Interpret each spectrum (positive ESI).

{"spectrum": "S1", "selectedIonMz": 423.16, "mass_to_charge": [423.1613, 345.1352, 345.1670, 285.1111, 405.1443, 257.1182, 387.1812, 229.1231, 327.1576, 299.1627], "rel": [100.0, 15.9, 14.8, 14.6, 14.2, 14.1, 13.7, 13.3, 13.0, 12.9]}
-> Likely calcium adduct ion: CaC16H33NO7S+. A better scan would help confirm this. It comes off at 6.8 min.

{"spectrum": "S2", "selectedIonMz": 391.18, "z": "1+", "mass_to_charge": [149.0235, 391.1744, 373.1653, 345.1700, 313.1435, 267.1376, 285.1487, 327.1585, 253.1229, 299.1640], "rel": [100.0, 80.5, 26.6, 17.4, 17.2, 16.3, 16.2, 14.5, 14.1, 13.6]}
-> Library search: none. No confident formula. It comes off at 6.8 min.

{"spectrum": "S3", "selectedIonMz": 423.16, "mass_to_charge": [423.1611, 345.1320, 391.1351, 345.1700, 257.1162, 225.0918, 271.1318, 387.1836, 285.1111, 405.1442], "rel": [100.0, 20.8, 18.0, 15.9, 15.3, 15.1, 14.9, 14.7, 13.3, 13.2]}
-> Likely calcium adduct ion: CaC16H33NO7S+. A better scan would help confirm this. It comes off at 6.9 min.

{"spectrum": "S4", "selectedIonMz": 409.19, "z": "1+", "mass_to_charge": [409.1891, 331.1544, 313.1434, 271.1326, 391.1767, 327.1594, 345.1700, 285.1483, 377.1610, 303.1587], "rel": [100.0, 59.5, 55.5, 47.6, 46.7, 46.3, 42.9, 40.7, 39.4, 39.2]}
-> Likely calcium adduct ion: CaC17H36NO5Cl+. It comes off at 6.9 min.

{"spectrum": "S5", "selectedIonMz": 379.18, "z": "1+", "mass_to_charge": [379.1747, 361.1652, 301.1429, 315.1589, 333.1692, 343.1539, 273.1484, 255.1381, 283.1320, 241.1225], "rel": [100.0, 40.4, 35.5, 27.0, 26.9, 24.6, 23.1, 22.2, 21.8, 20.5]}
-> Likely calcium adduct ion: CaC16H34NO4Cl+. It comes off at 6.9 min.

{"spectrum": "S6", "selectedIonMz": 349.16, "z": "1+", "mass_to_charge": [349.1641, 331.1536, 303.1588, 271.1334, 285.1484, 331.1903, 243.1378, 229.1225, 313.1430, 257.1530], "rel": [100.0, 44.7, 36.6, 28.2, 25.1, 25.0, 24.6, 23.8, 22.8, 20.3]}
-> Likely calcium adduct ion: CaC14H31NO4S+. It comes off at 7.0 min.

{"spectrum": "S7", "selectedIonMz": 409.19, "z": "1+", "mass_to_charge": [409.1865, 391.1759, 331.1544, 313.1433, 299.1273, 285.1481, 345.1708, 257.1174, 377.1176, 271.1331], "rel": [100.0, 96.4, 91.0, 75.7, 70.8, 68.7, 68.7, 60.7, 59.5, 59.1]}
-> Likely calcium adduct ion: CaC17H36NO5Cl+. It comes off at 6.7 min.

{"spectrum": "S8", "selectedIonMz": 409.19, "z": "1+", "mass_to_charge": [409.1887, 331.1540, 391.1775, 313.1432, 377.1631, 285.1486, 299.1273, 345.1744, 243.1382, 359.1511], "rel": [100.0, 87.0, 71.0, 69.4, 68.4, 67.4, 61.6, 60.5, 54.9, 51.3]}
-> Likely calcium adduct ion: CaC17H36NO5Cl+. A better scan would help confirm this. It comes off at 6.8 min.

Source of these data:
Source given for the study: environmental samples
MS platform: Q Exactive
Preparation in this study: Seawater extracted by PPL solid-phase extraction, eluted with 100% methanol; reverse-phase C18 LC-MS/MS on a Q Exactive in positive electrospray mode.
Material: seawater dissolved organic matter
Latitude and longitude as deposited: 34.85 N, 121.53 W
Method: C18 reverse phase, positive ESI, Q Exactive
Extract: PPL solid-phase extraction, methanol elution
Study: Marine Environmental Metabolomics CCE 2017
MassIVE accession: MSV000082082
